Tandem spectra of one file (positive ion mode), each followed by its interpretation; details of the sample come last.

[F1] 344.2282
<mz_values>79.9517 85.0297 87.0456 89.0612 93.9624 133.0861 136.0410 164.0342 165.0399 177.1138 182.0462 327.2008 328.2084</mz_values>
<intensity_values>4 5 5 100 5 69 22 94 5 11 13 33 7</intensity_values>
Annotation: Ion formula C14H34NO8+; adduct and structure open. Retention 58 s.

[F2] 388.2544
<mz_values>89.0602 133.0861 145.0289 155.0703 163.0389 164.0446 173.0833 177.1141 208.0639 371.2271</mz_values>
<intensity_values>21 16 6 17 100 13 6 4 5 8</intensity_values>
<ion>"C4H9O2+" "C6H13O3+" "C9H5O2+" "C8H11O3+" "C9H7O3+" "" "" "" "" "C16H35O9+"</ion>
Annotation: Tentatively Octaethylene glycol, OCCOCCOCCOCCOCCOCCOCCOCCO (C16H34O9, [M+NH4]+). Retention 87 s.
Chance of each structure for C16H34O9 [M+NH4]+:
  Octaethylene glycol, OCCOCCOCCOCCOCCOCCOCCOCCO 0.60
  none of these 0.40

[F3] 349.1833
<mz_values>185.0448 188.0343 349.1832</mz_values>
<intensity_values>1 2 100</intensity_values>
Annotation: Best ion formula, uncertain: C14H30NaO8+. Another ion of the same compound would help confirm this. Retention 104 s.

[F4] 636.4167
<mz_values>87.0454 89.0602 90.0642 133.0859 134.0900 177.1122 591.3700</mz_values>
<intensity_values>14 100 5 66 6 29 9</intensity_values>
<ion>"" "C4H9O2+" "" "C6H13O3+" "" "C8H17O4+" ""</ion>
Annotation: Best ion formula, uncertain: C28H62NO14+. The call may need more than this one scan. Retention 150 s.
Chance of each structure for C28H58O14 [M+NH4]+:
  COCCOCCOCCOCCOCCOCCOCCOCCOCCOCCOCCOCCOCCOC 0.22
  none of these 0.78

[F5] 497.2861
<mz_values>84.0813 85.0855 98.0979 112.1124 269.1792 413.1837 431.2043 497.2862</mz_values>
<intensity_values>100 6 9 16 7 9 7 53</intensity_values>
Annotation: Fragments with one fitting formula: 112.1124 C7H14N+, 84.0813 C5H10N+. Often a marker: 84.0813 (lysine or pipecolate immonium); isomers are possible. Formula candidates: C25H41N2O8+ (score 0.14, explains 48%). Retention 186 s.

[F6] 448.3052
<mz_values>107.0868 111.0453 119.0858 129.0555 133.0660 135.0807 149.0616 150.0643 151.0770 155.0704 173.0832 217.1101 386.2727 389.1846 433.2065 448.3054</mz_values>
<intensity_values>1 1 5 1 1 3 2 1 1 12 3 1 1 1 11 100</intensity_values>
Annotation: Fragments with one fitting formula: 135.0807 C9H11O+, 129.0555 C6H9O3+, 119.0858 C9H11+. Retention 228 s.

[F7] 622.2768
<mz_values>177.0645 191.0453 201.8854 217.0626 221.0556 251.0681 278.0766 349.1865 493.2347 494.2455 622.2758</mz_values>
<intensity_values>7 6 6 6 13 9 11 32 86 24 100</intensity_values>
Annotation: Precursor loses C5H7NO3 to 493.2347. Formula candidates: C29H46NNaO10P+ (score 0.15, explains 94%). Retention 235 s.

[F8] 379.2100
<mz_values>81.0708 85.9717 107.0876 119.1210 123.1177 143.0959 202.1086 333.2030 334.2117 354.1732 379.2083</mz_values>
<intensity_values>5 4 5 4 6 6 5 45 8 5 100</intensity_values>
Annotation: Best ion formula, uncertain: C19H32NaO6+. Retention 243 s.

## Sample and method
Organism: Zea mays
Mass spectrometer: Q-Exactive
Study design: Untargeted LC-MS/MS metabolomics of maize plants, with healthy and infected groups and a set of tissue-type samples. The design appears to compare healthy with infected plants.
Health: healthy
Method: Q-Exactive LC-MS/MS
Dataset: 3D-Maize I
